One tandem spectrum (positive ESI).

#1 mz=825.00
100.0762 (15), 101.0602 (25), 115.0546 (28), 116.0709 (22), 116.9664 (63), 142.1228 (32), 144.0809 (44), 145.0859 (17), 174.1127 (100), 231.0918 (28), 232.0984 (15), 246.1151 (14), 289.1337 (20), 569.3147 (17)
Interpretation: Small ions: 174.1127 C8H16NO3+, 144.0809 C10H10N+, 142.1228 C8H16NO+, 116.0709 C5H10NO2+, 115.0546 C9H7+, 101.0602 C5H9O2+, 100.0762 C5H10NO+. RT = 242 s

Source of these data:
Instrument: Q Exactive HF
Preparation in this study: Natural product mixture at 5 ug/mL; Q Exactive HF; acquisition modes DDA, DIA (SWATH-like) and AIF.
Material: mixture of natural product standards
Dose: 5 ug/mL
Run type: standard
Method: all-ion fragmentation (AIF), Q Exactive HF
Title: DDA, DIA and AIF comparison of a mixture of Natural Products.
